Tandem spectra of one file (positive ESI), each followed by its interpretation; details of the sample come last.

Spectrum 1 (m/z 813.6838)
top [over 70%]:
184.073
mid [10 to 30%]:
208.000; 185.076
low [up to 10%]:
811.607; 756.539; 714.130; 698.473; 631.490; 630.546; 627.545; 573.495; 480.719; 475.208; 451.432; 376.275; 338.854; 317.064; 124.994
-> C47H94N2O6P+; most likely C47H93N2O6P as [M+H]+. No structure assigned. RT 8.7 min.
Fragment ions: 184.073 C5H15NO4P+; 208.000 C5H7NO6P+; 627.545 C38H76O4P+

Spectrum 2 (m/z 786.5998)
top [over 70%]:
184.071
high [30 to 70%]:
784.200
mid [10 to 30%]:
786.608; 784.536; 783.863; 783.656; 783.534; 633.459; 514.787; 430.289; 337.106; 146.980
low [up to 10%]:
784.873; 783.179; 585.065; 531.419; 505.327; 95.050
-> Ion formula probably C44H85NO8P+. RT 10.5 min.

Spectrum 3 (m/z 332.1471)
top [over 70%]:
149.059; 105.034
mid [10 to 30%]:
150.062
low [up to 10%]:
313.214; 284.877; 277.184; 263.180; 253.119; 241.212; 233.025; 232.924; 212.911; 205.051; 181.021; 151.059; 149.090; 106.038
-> Likely Diethylene glycol dibenzoate, O=C(OCCOCCOC(=O)c1ccccc1)c1ccccc1 (C18H18O5, [M+NH4]+). This scan alone may not settle the call. RT 6.7 min.
Fragment ions: 105.034 C7H5O+ benzoyl; 149.059 C9H9O2+ (piece *CCOC(=O)c1ccccc1)
Possible structures for C18H18O5 [M+NH4]+ (probability): Diethylene glycol dibenzoate, O=C(OCCOCCOC(=O)c1ccccc1)c1ccccc1 88%; not listed 12%

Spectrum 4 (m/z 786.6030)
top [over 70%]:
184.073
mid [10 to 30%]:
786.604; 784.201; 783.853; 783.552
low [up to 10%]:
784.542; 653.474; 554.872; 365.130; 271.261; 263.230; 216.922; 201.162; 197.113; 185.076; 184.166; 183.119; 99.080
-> Ion formula probably C44H85NO8P+. This scan alone may not settle the call. RT 10.4 min.
Fragment ions: 99.080 C6H11O+; 184.073 C5H15NO4P+; 201.162 C15H21+; 271.261 C17H35O2+; 786.604 C44H85NO8P+ precursor

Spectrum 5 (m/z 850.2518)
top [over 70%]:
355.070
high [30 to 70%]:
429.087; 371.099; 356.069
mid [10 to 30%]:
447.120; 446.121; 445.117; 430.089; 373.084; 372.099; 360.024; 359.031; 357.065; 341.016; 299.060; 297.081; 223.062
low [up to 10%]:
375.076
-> Reads as siloxane background ion. RT 11.2 min.

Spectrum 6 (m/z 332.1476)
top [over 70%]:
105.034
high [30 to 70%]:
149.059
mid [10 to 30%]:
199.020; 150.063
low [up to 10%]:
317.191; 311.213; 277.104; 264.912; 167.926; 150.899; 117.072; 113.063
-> Likely Diethylene glycol dibenzoate, O=C(OCCOCCOC(=O)c1ccccc1)c1ccccc1 (C18H18O5, [M+NH4]+). This scan alone may not settle the call. RT 7.1 min.
Fragment ions: 105.034 C7H5O+ benzoyl; 149.059 C9H9O2+ (piece *CCOC(=O)c1ccccc1)
Possible structures for C18H18O5 [M+NH4]+ (probability): Diethylene glycol dibenzoate, O=C(OCCOCCOC(=O)c1ccccc1)c1ccccc1 78%; not listed 22%

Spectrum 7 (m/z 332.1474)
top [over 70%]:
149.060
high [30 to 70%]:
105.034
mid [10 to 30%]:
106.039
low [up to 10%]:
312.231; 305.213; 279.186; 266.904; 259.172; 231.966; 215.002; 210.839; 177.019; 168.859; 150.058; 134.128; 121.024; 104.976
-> Ion formula probably C18H22NO5+. Another ion of the same compound would help confirm this. RT 6.8 min.
Fragment ions: 105.034 C7H5O+; 149.060 C9H9O2+

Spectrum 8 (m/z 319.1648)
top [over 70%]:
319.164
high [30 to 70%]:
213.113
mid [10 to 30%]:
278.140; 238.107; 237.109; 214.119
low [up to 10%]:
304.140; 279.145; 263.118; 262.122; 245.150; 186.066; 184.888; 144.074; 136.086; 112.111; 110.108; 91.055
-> Fragments with one fitting formula: 136.086 C7H10N3+, 112.111 C7H14N+, 91.055 C7H7+. RT 13.2 min.

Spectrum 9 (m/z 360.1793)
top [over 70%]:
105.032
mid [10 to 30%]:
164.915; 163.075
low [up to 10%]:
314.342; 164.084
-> Ion formula probably C20H26NO5+. RT 8.9 min.

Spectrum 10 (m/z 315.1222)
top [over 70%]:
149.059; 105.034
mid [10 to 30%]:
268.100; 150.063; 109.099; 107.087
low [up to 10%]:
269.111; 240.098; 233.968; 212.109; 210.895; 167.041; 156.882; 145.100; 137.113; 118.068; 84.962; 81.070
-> [M+H]+ of C18H18O5; probably Diethylene glycol dibenzoate, O=C(OCCOCCOC(=O)c1ccccc1)c1ccccc1 or a near isomer. Class: Benzene and substituted derivatives. RT 6.8 min.
Fragment ions: 81.070 C6H9+; 105.034 C7H5O+; 145.100 C11H13+; 149.059 C9H9O2+
Possible structures for C18H18O5 [M+H]+ (probability): Diethylene glycol dibenzoate, O=C(OCCOCCOC(=O)c1ccccc1)c1ccccc1 43%; 2-[2-(2-benzoyloxyethoxy)ethyl]benzoic acid, O=C(OCCOCCc1ccccc1C(=O)O)c1ccccc1 7%; not listed 50%

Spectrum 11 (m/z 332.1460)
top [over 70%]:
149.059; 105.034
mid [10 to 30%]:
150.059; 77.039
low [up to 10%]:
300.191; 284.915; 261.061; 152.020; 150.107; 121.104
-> [M+NH4]+ of C18H18O5; probably Diethylene glycol dibenzoate, O=C(OCCOCCOC(=O)c1ccccc1)c1ccccc1 or a near isomer. RT 7.2 min.
Fragment ions: 77.039 C6H5+; 105.034 C7H5O+; 149.059 C9H9O2+
Possible structures for C18H18O5 [M+NH4]+ (probability): Diethylene glycol dibenzoate, O=C(OCCOCCOC(=O)c1ccccc1)c1ccccc1 39%; not listed 61%

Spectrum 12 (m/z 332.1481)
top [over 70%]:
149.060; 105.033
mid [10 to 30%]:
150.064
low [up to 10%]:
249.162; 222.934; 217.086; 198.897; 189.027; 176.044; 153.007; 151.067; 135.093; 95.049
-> The ion is C18H22NO5+. Another ion of the same compound would help confirm this. RT 7.7 min.

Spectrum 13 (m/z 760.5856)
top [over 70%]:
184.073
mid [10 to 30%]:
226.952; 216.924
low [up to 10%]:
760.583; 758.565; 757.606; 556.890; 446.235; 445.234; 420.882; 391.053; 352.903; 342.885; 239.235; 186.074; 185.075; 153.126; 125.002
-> Probably PC 34:1, C42H82NO8P, as [M+H]+. RT 13.1 min.
Fragment ions: 184.073 C5H15NO4P+; 760.583 C42H83NO8P+ precursor

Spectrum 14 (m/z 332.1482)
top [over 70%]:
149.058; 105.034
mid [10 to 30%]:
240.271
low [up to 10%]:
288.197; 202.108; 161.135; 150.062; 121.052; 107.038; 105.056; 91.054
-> Ion formula probably C18H22NO5+. Another ion of the same compound would help confirm this. RT 9.8 min.

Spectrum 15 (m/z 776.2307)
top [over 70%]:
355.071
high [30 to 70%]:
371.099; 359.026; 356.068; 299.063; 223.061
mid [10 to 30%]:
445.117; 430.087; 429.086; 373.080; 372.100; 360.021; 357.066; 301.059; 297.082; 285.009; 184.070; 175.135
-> Reads as siloxane background ion. RT 10.6 min.

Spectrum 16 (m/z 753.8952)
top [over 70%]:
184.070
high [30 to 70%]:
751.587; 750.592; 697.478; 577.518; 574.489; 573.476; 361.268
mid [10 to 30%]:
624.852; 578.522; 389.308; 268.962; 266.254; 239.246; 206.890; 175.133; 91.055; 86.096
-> Neutral losses: C5H7NO3 to 624.852. Fragments with one fitting formula: 86.096 C5H12N+. RT 9.3 min.

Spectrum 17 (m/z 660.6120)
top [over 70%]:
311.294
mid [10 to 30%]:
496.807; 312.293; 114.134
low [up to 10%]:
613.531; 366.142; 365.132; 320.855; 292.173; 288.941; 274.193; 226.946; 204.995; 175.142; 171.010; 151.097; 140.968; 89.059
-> Formula candidates: C39H82NO6+ 0.15. Fragments with one fitting formula: 89.059 C4H9O2+. RT 11.6 min.

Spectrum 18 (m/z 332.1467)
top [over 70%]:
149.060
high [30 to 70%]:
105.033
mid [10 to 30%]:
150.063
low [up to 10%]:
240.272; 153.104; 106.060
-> [M+NH4]+ of C18H18O5; probably Diethylene glycol dibenzoate, O=C(OCCOCCOC(=O)c1ccccc1)c1ccccc1 or a near isomer. RT 11.5 min.
Fragment ions: 105.033 C7H5O+; 149.060 C9H9O2+
Possible structures for C18H18O5 [M+NH4]+ (probability): Diethylene glycol dibenzoate, O=C(OCCOCCOC(=O)c1ccccc1)c1ccccc1 48%; not listed 52%

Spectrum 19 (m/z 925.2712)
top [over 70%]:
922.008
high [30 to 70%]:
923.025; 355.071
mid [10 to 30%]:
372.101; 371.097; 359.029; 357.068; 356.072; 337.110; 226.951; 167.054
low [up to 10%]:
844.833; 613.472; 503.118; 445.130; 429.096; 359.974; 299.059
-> Reads as siloxane background ion. This scan alone may not settle the call. RT 12.1 min.

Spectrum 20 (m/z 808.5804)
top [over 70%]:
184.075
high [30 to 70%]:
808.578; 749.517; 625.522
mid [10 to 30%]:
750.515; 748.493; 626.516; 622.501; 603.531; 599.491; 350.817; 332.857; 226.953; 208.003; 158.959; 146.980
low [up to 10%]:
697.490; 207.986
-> Ion formula probably C44H84NNaO8P+. RT 9.3 min.
Fragment ions: 146.980 C2H5NaO4P+; 184.075 C12H10NO+; 750.515 C41H76NaO8P+•

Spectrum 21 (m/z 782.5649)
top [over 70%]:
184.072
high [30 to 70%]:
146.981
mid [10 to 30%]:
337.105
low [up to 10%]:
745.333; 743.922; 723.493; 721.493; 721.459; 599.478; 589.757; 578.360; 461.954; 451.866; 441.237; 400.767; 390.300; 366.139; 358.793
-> Probably PC 36:4, C44H80NO8P, as [M+H]+. RT 7.7 min.
Fragment ions: 184.072 C5H15NO4P+; 390.300 C24H40NO3+; 441.237 C23H38O6P+; 723.493 C41H72O8P+ loss of C3H9N

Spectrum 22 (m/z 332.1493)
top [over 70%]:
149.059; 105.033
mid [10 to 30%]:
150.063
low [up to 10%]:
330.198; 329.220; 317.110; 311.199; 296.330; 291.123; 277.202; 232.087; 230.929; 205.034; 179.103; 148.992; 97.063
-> Ion formula probably C18H22NO5+. Another ion of the same compound would help confirm this. RT 6.9 min.
Fragment ions: 105.033 C7H5O+; 149.059 C9H9O2+; 291.123 C16H19O5+ loss of C2H3N

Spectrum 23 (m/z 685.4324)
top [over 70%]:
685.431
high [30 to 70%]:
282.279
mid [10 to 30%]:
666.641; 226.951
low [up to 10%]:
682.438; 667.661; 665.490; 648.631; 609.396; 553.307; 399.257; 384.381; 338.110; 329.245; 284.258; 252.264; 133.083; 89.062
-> Ion formula probably C42H63NaO4P+. Another ion of the same compound would help confirm this. RT 12.7 min.

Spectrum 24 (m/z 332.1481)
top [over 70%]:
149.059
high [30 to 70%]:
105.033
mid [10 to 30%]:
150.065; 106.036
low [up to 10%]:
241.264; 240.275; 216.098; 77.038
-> [M+NH4]+ of C18H18O5; probably Diethylene glycol dibenzoate, O=C(OCCOCCOC(=O)c1ccccc1)c1ccccc1 or a near isomer. Class: Benzene and substituted derivatives. RT 9.3 min.
Fragment ions: 105.033 C7H5O+; 149.059 C9H9O2+
Possible structures for C18H18O5 [M+NH4]+ (probability): Diethylene glycol dibenzoate, O=C(OCCOCCOC(=O)c1ccccc1)c1ccccc1 48%; not listed 52%

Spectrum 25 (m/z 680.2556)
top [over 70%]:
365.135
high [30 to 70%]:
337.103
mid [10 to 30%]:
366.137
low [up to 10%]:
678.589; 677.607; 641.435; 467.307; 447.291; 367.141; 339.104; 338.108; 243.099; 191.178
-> Formula candidates: C36H39N3NaO9+ 0.15. RT 9.9 min.

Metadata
Mass spectrometer: maXis
Study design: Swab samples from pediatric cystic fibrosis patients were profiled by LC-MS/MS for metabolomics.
Method: maXis LC-MS/MS
Run type: pooled QC
Dataset: Pediatric CF samples
Tags: Cystic fibrosis, pediatric
